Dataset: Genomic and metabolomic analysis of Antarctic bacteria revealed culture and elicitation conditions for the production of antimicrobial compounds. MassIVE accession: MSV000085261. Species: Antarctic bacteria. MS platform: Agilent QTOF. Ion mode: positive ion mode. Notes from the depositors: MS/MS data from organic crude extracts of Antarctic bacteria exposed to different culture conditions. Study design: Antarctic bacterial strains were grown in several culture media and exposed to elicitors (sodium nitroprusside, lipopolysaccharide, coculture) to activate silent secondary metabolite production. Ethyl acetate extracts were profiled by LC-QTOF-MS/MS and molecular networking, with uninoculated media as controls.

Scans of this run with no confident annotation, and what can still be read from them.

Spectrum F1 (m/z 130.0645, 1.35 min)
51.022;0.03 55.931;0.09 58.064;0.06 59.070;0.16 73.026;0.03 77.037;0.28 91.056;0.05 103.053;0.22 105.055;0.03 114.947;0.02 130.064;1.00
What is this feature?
Ion formula C9H8N+; adduct and structure open. This scan alone may not settle the call.

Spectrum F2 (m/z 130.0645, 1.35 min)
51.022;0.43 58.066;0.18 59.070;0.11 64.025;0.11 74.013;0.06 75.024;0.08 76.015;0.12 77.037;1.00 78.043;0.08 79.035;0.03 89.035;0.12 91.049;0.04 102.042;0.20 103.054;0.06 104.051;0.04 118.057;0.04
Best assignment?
Ion formula C9H8N+; adduct and structure open. This scan alone may not settle the call.
Annotated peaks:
  51.022 = C4H3+ (C5H5N lost)
  77.037 = C6H5+ (C3H3N lost)
  103.054 = C8H7+ (HCN lost)

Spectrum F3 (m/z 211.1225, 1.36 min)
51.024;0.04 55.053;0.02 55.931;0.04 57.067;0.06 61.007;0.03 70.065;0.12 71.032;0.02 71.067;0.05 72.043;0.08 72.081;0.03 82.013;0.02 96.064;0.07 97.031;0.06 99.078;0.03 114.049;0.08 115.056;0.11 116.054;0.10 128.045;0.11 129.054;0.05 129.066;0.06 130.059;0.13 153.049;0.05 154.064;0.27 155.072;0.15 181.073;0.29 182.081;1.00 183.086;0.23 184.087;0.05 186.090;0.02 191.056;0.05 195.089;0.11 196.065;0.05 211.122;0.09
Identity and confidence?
Likely formula C14H14N2 ([M+H]+, ion C14H15N2+). Much of the strong signal is not assigned to this ion.

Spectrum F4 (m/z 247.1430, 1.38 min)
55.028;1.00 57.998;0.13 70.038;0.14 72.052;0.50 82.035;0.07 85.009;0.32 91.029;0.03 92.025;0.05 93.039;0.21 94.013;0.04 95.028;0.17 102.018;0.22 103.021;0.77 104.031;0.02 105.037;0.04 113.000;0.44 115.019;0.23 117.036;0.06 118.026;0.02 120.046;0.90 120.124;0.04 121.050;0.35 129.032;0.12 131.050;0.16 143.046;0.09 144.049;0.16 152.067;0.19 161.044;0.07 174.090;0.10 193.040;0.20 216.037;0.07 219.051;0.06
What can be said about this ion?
Tentative composition C14H19N2O2+. This scan alone may not settle the call. Much of the strong signal is not assigned to this ion.

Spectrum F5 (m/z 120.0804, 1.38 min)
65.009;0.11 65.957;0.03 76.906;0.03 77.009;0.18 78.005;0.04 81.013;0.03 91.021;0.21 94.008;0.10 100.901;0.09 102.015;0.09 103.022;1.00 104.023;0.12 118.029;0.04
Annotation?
Tentative composition C8H10N+. Much of the strong signal is not assigned to this ion.

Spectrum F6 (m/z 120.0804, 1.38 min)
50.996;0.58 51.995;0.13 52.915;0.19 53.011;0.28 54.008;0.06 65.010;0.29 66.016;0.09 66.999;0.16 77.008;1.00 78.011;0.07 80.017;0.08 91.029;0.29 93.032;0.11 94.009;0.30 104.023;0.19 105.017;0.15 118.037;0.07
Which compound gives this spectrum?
Tentative composition C8H10N+. This scan alone may not settle the call. Much of the strong signal is not assigned to this ion.

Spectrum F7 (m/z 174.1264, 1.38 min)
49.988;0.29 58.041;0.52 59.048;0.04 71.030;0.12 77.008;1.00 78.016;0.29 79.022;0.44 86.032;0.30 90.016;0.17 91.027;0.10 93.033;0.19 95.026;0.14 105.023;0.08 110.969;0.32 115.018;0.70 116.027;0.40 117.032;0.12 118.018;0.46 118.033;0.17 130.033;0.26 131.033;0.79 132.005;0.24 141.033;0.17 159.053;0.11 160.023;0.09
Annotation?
Tentative composition C12H16N+. This scan alone may not settle the call. Much of the strong signal is not assigned to this ion.

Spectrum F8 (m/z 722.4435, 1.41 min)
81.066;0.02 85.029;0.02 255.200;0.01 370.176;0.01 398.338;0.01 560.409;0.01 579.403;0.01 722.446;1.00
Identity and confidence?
Likely formula C39H63NO11 ([M+H]+, ion C39H64NO11+). This scan alone may not settle the call.
Annotated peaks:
  85.029 = C4H5O2+
  722.446 = C39H64NO11+ precursor
Possible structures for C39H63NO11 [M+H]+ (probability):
  0.34 beta2-Solanine, CC1CCC2C(C)C3C(CC4C5CC=C6CC(OC7OC(CO)C(O)C(OC8OC(CO)C(O)C(O)C8O)C7O)CCC6(C)C5CCC43C)N2C1
  0.05 CC1CCC2C(C)C3C(CC4C5CC=C6CC(OC7OC(COC8OC(CO)C(O)C(O)C8O)C(O)C(O)C7O)CCC6(C)C5CCC43C)N2C1
  0.61 none of these
